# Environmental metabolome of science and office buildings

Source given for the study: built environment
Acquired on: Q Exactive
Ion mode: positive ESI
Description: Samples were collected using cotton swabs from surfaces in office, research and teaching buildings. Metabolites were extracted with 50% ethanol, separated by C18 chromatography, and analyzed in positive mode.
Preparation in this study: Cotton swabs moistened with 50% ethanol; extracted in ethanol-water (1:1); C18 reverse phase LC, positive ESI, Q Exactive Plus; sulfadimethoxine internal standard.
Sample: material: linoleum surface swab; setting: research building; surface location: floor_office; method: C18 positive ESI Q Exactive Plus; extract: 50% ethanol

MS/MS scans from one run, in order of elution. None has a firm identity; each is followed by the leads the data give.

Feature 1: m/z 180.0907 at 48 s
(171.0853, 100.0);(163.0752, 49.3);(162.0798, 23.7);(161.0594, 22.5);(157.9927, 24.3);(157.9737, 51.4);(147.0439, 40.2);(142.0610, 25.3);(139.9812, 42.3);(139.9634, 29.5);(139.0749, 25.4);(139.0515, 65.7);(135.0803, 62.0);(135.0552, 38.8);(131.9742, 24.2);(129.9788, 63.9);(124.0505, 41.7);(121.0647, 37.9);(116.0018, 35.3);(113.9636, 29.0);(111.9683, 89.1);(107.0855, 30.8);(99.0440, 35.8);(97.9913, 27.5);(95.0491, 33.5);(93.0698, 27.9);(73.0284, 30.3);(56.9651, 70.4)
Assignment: Mass differences fit H2O to 162.0798. By mass alone: 135.0803 C9H11O+, 121.0647 C8H9O+, 107.0855 C8H11+.

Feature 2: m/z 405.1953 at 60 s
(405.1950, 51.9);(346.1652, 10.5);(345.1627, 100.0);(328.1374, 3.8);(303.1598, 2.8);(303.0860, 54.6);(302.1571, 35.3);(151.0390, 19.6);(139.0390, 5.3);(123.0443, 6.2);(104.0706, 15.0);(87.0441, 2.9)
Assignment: By mass alone: 139.0390 C7H7O3+, 123.0443 C7H7O2+, 104.0706 C4H10NO2+.

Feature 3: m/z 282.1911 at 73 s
(282.1905, 19.9) C12H28NO6+ (precursor);(277.0371, 12.5);(265.1439, 29.8);(259.0259, 100.0);(247.1333, 11.5);(241.0155, 70.7);(225.1108, 14.0);(224.9841, 13.4);(199.0049, 11.7);(175.0966, 17.9);(165.0907, 11.8) C10H13O2+;(151.0962, 27.8) C6H15O4+;(135.1172, 11.8) C10H15+;(133.0857, 36.5) C6H13O3+;(125.0960, 11.8) C8H13O+;(109.1013, 12.6) C8H13+;(109.0648, 12.0) C7H9O+;(107.0855, 13.4) C8H11+;(101.0598, 13.8) C5H9O2+;(99.0442, 24.6) C5H7O2+;(95.0855, 19.1) C7H11+;(95.0492, 14.5) C6H7O+;(89.0597, 65.0) C4H9O2+;(88.0394, 13.4);(87.0440, 44.5) C4H7O2+;(85.0647, 12.8) C5H9O+;(81.0700, 18.9) C6H9+;(69.0700, 16.8) C5H9+
Assignment: Tentative composition C12H28NO6+.
Possible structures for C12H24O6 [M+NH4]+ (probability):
- 18-Crown-6, C1COCCOCCOCCOCCOCCO1 0.47
- none of these 0.53
